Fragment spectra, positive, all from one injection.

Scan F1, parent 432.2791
87.044 -- 4 <C4H7O2+>
89.059 -- 85 <C4H9O2+ (piece *CCOCCO)>
107.070 -- 6 <C4H11O3+ (piece *OCCOCCO)>
131.070 -- 4
133.086 -- 100 <C6H13O3+ (piece *CCOCCOCCO)>
177.112 -- 23 <C8H17O4+ (piece *CCOCCOCCOCCO)>
415.252 -- 3
-> [M+NH4]+ of C18H38O10, probably Nonaethylene glycol, OCCOCCOCCOCCOCCOCCOCCOCCOCCO. Class: Organooxygen compounds. (p = 0.88). Elutes at 3.4 min.
Candidates for C18H38O10 [M+NH4]+, with the chance of each: Nonaethylene glycol, OCCOCCOCCOCCOCCOCCOCCOCCOCCO: 0.88; none of these: 0.12

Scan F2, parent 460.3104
87.044 -- 3
89.059 -- 74 <C4H9O2+>
107.069 -- 6 <C4H11O3+>
133.085 -- 100 <C6H13O3+>
177.112 -- 27 <C8H17O4+>
221.136 -- 3
327.200 -- 4
415.254 -- 8
-> Tentatively PEG-10EO, CCOCCOCCOCCOCCOCCOCCOCCOCCOCCO (C20H42O10, [M+NH4]+). Class: Organooxygen compounds. (p = 0.54). Elutes at 3.4 min.
Candidates for C20H42O10 [M+NH4]+, with the chance of each: PEG-10EO, CCOCCOCCOCCOCCOCCOCCOCCOCCOCCO: 0.54; none of these: 0.46

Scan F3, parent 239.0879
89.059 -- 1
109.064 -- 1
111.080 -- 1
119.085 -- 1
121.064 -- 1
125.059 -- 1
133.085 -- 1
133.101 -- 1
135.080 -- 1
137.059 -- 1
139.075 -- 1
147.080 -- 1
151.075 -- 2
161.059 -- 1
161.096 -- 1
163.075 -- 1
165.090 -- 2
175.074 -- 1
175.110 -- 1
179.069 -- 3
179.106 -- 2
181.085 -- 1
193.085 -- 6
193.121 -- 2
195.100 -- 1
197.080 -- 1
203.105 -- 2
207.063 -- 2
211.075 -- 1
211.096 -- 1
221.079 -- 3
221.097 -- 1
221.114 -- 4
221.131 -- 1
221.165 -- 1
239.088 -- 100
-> Ion formula C10H16NaO5+; adduct and structure open. Another ion of the same compound would help confirm this. Elutes at 3.5 min.

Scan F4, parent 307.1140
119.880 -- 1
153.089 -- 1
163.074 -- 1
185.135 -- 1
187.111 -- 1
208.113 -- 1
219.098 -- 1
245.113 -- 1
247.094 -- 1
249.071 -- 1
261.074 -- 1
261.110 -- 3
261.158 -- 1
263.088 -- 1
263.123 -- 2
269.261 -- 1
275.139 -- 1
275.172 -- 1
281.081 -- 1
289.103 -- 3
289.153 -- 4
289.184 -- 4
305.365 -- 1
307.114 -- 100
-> Tentative composition C14H20NaO6+. Elutes at 3.5 min.

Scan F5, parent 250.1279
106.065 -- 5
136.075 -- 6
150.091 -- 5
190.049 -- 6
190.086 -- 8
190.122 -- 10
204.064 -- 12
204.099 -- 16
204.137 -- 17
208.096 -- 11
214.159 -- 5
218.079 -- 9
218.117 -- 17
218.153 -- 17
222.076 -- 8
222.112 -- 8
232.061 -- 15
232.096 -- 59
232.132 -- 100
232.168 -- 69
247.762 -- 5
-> Ion formula C10H20NO6+; adduct and structure open. This scan alone may not settle the call. Elutes at 3.5 min.

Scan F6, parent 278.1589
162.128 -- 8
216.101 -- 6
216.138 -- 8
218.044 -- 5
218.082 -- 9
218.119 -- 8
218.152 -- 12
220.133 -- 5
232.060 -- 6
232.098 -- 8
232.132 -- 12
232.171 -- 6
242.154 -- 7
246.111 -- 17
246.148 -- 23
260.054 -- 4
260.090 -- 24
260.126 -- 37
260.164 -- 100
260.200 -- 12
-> Tentative composition C12H24NO6+. Another ion of the same compound would help confirm this. Elutes at 3.6 min.

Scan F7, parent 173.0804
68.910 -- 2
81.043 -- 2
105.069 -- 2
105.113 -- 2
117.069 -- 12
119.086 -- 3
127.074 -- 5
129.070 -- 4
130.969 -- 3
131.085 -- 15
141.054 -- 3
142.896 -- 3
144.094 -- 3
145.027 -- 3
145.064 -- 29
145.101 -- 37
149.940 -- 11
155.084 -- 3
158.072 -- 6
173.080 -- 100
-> Tentative composition C8H13O4+. Another ion of the same compound would help confirm this. Elutes at 3.6 min.

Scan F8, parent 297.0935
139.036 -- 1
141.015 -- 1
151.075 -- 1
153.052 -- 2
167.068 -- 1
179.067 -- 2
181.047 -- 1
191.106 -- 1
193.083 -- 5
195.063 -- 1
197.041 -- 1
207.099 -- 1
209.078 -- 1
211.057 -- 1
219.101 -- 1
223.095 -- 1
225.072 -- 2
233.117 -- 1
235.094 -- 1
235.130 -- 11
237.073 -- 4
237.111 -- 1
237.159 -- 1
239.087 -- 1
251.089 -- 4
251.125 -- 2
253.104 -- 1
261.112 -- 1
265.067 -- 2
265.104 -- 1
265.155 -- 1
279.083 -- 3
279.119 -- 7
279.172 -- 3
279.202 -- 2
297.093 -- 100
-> Tentative composition C12H18NaO7+. Another ion of the same compound would help confirm this. Elutes at 3.6 min.

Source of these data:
Source given for the study: environmental samples
Instrument: LTQ Orbitrap Elite
Material: sea spray aerosol on filter
Title: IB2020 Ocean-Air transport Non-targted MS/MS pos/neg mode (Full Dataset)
